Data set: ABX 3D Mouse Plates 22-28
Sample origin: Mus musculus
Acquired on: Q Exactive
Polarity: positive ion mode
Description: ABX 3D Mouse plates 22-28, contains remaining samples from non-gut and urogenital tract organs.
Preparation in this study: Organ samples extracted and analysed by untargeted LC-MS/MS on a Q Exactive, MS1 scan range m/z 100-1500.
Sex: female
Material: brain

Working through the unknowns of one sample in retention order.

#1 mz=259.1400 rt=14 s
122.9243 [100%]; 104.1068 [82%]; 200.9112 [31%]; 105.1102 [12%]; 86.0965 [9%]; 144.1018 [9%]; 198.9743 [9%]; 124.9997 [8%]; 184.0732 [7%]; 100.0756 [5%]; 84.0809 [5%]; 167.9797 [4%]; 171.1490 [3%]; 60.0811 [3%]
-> Small ions: 144.1018 C7H14NO2+, 104.1068 C5H14NO+, 100.0756 C5H10NO+, 86.0965 C5H12N+. Often a marker: 104.1068 (choline); isomers are possible. No formula scored well. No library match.

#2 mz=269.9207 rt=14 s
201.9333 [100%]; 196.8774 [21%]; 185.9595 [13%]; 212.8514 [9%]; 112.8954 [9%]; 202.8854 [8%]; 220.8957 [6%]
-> Reads as inorganic or metal-containing ion. Confidence 0.80.

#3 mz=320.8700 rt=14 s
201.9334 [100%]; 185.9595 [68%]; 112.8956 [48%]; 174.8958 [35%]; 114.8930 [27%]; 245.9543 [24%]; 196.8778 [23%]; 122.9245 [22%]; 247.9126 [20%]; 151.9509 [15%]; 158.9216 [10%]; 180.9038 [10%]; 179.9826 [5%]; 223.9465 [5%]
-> Reads as inorganic or metal-containing ion. Confidence 0.80.

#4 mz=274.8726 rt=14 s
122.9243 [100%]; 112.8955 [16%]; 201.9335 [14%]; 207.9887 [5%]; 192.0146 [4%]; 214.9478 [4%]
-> Reads as inorganic or metal-containing ion. Confidence 0.80.

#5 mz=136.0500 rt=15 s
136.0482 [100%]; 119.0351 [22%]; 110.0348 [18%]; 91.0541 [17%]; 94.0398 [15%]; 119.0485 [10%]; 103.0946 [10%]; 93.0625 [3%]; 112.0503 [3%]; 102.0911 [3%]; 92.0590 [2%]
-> Losses from the precursor: C2H2O to 94.0398. Small ions: 119.0485 C8H7O+, 110.0348 C4H4N3O+, 94.0398 C4H4N3+, 91.0541 C7H7+. Often a marker: 91.0541 (benzyl or tropylium); isomers are possible. No formula scored well. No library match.

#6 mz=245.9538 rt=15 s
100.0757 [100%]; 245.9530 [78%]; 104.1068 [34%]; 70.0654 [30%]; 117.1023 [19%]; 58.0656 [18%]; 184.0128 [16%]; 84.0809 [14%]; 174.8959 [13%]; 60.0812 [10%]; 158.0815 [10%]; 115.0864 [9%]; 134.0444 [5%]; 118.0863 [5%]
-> No formula scored well. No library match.

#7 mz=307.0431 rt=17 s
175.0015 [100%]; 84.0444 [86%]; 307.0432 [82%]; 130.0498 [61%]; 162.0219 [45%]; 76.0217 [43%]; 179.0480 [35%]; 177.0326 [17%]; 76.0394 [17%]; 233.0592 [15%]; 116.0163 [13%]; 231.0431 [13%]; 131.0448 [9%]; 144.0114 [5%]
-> [M+K]+ of C10H12N4O5; best candidate, uncertain: Inosine, O=c1nc[nH]c2c1ncn2C1OC(CO)C(O)C1O. Another ion of the same compound would help confirm this. Confidence 0.56.
Peaks: 76.0394 C2H6NO2+; 84.0444 C4H6NO+; 130.0498 C5H8NO3+; 131.0448 C4H7N2O3+; 175.0015 C5H4KN4O+; 307.0432 C10H12KN4O5+ (precursor)

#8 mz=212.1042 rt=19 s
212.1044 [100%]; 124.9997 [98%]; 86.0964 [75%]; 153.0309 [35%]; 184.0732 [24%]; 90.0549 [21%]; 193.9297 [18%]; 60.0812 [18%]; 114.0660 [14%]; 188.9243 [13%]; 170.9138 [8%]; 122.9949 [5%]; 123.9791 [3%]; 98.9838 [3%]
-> [M]+ of C7H19NO4P, probably 2-[ethoxy(hydroxy)phosphoryl]oxyethyl-trimethylazanium, CCOP(=O)(O)OCC[N+](C)(C)C. Confidence 0.76.
Peaks: 60.0812 C3H10N+ protonated trimethylamine; 86.0964 C5H12N+; 124.9997 C2H6O4P+ loss of C5H13N; 153.0309 C4H10O4P+ (*CCOP(=O)(O)OCC); 184.0732 C5H15NO4P+ phosphocholine head group; 212.1044 C7H19NO4P+ (precursor)
Chance of each structure for C7H19NO4P [M]+: 2-[ethoxy(hydroxy)phosphoryl]oxyethyl-trimethylazanium, CCOP(=O)(O)OCC[N+](C)(C)C, p=76%; not listed, p=24%

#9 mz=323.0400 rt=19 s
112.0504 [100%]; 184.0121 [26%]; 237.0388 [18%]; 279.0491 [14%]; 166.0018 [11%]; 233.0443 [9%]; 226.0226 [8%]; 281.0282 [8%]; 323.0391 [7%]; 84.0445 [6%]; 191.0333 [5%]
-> Losses from the precursor: C3H2O3 to 237.0388. Small ions: 112.0504 C4H6N3O+, 84.0445 C4H6NO+. No formula scored well. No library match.

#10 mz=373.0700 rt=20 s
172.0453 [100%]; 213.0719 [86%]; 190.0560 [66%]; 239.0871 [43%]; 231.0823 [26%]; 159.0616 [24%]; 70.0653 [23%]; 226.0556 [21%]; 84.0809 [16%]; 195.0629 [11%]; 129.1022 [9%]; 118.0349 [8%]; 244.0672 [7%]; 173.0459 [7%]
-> Small ions: 129.1022 C6H13N2O+, 84.0809 C5H10N+, 70.0653 C4H8N+. Often a marker: 84.0809 (lysine or pipecolate immonium), 70.0653 (proline immonium); isomers are possible. No formula scored well. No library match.

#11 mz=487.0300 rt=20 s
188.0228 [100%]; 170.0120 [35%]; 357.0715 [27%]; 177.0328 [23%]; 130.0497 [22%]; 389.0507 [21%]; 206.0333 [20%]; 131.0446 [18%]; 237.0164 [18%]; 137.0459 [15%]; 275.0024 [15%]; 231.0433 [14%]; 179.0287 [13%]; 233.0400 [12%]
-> Small ions: 137.0459 C5H5N4O+, 130.0497 C5H8NO3+. No formula scored well. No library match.

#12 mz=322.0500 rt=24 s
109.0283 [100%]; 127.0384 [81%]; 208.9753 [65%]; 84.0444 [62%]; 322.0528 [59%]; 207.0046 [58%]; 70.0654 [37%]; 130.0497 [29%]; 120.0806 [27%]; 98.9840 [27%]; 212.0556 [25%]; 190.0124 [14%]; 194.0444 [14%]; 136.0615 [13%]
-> Small ions: 130.0497 C5H8NO3+, 127.0384 C6H7O3+, 120.0806 C8H10N+, 109.0283 C6H5O2+, 84.0444 C4H6NO+, 70.0654 C4H8N+. Often a marker: 120.0806 (phenylalanine immonium), 84.0444 (glutamate or glutamine fragment), 70.0654 (proline immonium); isomers are possible. No formula scored well. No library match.

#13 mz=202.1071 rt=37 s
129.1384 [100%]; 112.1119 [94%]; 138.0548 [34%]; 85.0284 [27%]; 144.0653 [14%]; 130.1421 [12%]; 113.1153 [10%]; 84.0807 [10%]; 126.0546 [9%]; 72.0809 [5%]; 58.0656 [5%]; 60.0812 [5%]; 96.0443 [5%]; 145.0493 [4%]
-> Composition C9H16NO4+; not identified further. This scan alone may not settle the call. Confidence 0.96.
Peaks: 58.0656 C3H8N+; 60.0812 C3H10N+; 72.0809 C4H10N+; 84.0807 C5H10N+; 85.0284 C4H5O2+; 96.0443 C5H6NO+; 112.1119 C7H14N+ loss of C2H2O4; 126.0546 C6H8NO2+ loss of C3H8O2; 138.0548 C7H8NO2+ loss of C2H8O2; 144.0653 C6H10NO3+ loss of C3H6O; 145.0493 C6H9O4+ loss of C3H7N
Chance of each structure for C9H17NO5 [M+H-H2O]+: pantothenic acid, CC(C)(CO)C(O)C(=O)NCCC(=O)O, p=20%; not listed, p=80%

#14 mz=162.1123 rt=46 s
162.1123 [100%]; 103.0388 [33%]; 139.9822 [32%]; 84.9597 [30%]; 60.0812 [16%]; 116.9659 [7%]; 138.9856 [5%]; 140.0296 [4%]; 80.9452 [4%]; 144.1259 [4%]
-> Composition C7H16NO3+; not identified further.

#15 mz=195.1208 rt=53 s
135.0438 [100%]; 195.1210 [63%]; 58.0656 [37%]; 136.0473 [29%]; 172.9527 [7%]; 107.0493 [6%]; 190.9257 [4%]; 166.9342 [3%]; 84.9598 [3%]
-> [M]+ of C11H16NO2; best candidate, uncertain: (4-carboxyphenyl)methyl-trimethylazanium, C[N+](C)(C)Cc1ccc(C(=O)O)cc1. The selected precursor is its M+1 isotope peak. Confidence 0.53.

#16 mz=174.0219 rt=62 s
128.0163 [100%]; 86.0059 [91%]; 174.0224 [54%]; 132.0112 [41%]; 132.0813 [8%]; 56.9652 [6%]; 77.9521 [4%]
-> Likely formula C6H7NO3S ([M+H]+, ion C6H8NO3S+). Confidence 0.77.
Peaks: 86.0059 C3H4NS+ loss of C3H4O3; 128.0163 C5H6NOS+ loss of CH2O2; 132.0112 C4H6NO2S+ loss of C2H2O; 174.0224 C6H8NO3S+ (precursor)
Chance of each structure for C6H7NO3S [M+H]+: CC(=O)C1=NC(C(=O)O)CS1 (in silico), p=21%; 7-oxo-4-thia-1-azabicyclo[3.2.0]heptane-2-carboxylic acid, O=C(O)C1CSC2CC(=O)N21, p=7%; not listed, p=72%

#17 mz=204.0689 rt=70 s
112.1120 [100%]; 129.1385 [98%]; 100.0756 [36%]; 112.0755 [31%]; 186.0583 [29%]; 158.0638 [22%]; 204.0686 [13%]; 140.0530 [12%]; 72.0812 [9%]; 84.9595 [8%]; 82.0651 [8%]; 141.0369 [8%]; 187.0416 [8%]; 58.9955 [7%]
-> Ion formula probably C8H14NO3S+. Confidence 0.60.
Peaks: 58.9955 C2H3S+; 72.0812 C4H10N+; 82.0651 C5H8N+; 100.0756 C5H10NO+; 112.0755 C6H10NO+ loss of C2H4O2S; 112.1120 C7H14N+ loss of CO3S; 140.0530 C7H10NS+ loss of CH2O2 + H2O; 141.0369 C7H9OS+ loss of CH5NO2; 158.0638 C7H12NOS+ loss of CH2O2; 186.0583 C8H12NO2S+ loss of H2O; 187.0416 C8H11O3S+ loss of NH3; 204.0686 C8H14NO3S+ (precursor)

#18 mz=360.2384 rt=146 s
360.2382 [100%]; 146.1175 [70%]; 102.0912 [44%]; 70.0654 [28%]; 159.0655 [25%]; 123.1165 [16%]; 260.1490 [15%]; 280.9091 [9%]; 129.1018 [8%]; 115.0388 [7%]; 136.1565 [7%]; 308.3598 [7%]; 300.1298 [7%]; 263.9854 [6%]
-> Likely formula C18H33NO6 ([M+H]+, ion C18H34NO6+). This scan alone may not settle the call. Confidence 0.88.
Peaks: 70.0654 C4H8N+; 102.0912 C5H12NO+; 115.0388 C5H7O3+; 123.1165 C9H15+; 146.1175 C7H16NO2+; 159.0655 C7H11O4+; 260.1490 C12H22NO5+; 360.2382 C18H34NO6+ (precursor)

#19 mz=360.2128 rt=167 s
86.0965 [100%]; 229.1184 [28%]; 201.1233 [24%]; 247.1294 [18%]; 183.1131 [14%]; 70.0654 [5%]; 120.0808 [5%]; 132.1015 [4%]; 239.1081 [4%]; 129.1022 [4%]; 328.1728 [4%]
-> [M+H]+ of C16H29N3O6; a weak lead is Leu-Asp-Ile, CCC(C)C(NC(=O)C(CC(=O)O)NC(=O)C(N)CC(C)C)C(=O)O or something close to it. Confidence 0.51.
Peaks: 70.0654 C4H8N+; 86.0965 C5H12N+; 120.0808 C8H10N+; 132.1015 C6H14NO2+; 183.1131 C9H15N2O2+; 201.1233 C9H17N2O3+; 229.1184 C10H17N2O4+; 247.1294 C10H19N2O5+
Chance of each structure for C16H29N3O6 [M+H]+: Ile-Asp-Ile, CCC(C)C(N)C(=O)NC(CC(=O)O)C(=O)NC(C(=O)O)C(C)CC, p=13%; Leu-Asp-Ile, CCC(C)C(NC(=O)C(CC(=O)O)NC(=O)C(N)CC(C)C)C(=O)O, p=8%; Ile-Asp-Leu, CCC(C)C(N)C(=O)NC(CC(=O)O)C(=O)NC(CC(C)C)C(=O)O, p=6%; Leu-Asp-Leu, CC(C)CC(N)C(=O)NC(CC(=O)O)C(=O)NC(CC(C)C)C(=O)O, p=6%; not listed, p=67%

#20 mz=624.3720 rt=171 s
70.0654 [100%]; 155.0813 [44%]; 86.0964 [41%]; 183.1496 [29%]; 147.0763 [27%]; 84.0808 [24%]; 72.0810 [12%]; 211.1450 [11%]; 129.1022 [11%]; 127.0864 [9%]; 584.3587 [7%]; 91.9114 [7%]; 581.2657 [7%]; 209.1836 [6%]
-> Likely formula C29H49N7O8 ([M+H]+, ion C29H50N7O8+). Class: Polypeptides. Confidence 0.80.
Peaks: 70.0654 C4H8N+; 72.0810 C4H10N+; 84.0808 C5H10N+; 86.0964 C5H12N+; 127.0864 C6H11N2O+; 129.1022 C6H13N2O+; 147.0763 C5H11N2O3+; 155.0813 C7H11N2O2+; 183.1496 C10H19N2O+

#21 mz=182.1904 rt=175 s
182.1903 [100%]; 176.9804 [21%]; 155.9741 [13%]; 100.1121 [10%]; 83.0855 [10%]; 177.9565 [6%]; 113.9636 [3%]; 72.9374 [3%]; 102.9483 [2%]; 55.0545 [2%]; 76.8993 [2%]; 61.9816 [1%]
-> Best structure, with high confidence: Dicyclohexylamine, C1CCC(NC2CCCCC2)CC1 (C12H23N, [M+H]+).

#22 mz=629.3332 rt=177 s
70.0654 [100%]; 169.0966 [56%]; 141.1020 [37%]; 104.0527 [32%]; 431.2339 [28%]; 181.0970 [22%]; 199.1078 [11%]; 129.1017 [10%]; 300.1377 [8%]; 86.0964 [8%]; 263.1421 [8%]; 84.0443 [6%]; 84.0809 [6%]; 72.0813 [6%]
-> Small ions: 169.0966 C8H13N2O2+, 141.1020 C7H13N2O+, 129.1017 C6H13N2O+, 86.0964 C5H12N+, 84.0809 C5H10N+, 84.0443 C4H6NO+, 70.0654 C4H8N+. Often a marker: 70.0654 (proline immonium); isomers are possible. No formula scored well. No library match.

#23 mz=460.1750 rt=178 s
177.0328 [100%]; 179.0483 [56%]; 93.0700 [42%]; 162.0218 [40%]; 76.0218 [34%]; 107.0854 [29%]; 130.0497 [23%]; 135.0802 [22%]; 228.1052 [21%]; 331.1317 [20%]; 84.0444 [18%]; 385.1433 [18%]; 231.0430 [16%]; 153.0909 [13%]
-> Ion formula probably C19H30N3O8S+. Confidence 0.59.
Peaks: 76.0218 C2H6NS+; 84.0444 C4H6NO+; 93.0700 C7H9+; 107.0854 C8H11+; 130.0497 C5H8NO3+; 135.0802 C9H11O+; 153.0909 C9H13O2+; 162.0218 C5H8NO3S+; 228.1052 C11H18NO2S+; 331.1317 C14H23N2O5S+; 385.1433 C17H25N2O6S+ loss of C2H5NO2
Chance of each structure for C19H29N3O8S [M+H]+: CCC=CC=CC(CC(=O)O)SCC(NC(=O)CCC(N)C(=O)O)C(=O)NCC(=O)O (in silico), p=18%; not listed, p=82%

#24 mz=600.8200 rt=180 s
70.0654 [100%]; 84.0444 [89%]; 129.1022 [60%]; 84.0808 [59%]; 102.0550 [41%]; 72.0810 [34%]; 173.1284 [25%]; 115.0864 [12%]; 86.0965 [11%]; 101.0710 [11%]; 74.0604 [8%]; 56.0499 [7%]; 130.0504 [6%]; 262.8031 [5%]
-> Small ions: 173.1284 C8H17N2O2+, 129.1022 C6H13N2O+, 115.0864 C5H11N2O+, 102.0550 C4H8NO2+, 101.0710 C4H9N2O+, 86.0965 C5H12N+, 84.0808 C5H10N+, 84.0444 C4H6NO+, 74.0604 C3H8NO+, 72.0810 C4H10N+, 70.0654 C4H8N+, 56.0499 C3H6N+. Often a marker: 84.0808 (lysine or pipecolate immonium), 84.0444 (glutamate or glutamine fragment), 70.0654 (proline immonium); isomers are possible. No formula scored well. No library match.

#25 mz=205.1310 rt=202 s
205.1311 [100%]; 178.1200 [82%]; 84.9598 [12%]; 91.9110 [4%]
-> Ion formula probably C10H18N2NaO+. Confidence 0.77.
Peaks: 178.1200 C9H17NNaO+ loss of HCN; 205.1311 C10H18N2NaO+ (precursor)

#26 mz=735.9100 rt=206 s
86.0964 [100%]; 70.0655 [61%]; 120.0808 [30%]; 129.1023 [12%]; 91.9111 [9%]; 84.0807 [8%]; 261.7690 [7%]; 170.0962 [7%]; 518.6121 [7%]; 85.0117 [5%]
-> Small ions: 170.0962 C12H12N+, 129.1023 C6H13N2O+, 120.0808 C8H10N+, 86.0964 C5H12N+, 84.0807 C5H10N+, 70.0655 C4H8N+. Often a marker: 120.0808 (phenylalanine immonium), 86.0964 (leucine or isoleucine immonium), 70.0655 (proline immonium); isomers are possible. No formula scored well. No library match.

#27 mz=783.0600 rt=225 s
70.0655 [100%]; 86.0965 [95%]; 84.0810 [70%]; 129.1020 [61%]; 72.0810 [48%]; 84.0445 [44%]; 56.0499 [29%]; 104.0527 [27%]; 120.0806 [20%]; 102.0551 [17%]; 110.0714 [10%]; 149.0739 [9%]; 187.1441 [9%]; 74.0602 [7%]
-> Small ions: 129.1020 C6H13N2O+, 120.0806 C8H10N+, 110.0714 C5H8N3+, 102.0551 C4H8NO2+, 86.0965 C5H12N+, 84.0810 C5H10N+, 84.0445 C4H6NO+, 74.0602 C3H8NO+, 72.0810 C4H10N+, 70.0655 C4H8N+, 56.0499 C3H6N+. Often a marker: 120.0806 (phenylalanine immonium), 86.0965 (leucine or isoleucine immonium), 84.0810 (lysine or pipecolate immonium); isomers are possible. No formula scored well. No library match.

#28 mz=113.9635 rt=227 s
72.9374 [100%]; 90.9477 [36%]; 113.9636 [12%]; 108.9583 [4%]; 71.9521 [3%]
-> Likely iron adduct ion: FeC2H4NO+. Confidence 0.97.

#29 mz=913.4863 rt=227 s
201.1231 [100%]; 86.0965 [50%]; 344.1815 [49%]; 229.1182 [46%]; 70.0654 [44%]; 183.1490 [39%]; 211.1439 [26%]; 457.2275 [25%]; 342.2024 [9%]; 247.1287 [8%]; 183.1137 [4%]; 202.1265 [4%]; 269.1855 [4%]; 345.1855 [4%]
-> Ion formula probably C41H69N8O15+. Confidence 0.81.
Peaks: 70.0654 C4H8N+; 86.0965 C5H12N+; 183.1490 C10H19N2O+; 201.1231 C9H17N2O3+; 211.1439 C11H19N2O2+; 229.1182 C10H17N2O4+; 247.1287 C10H19N2O5+
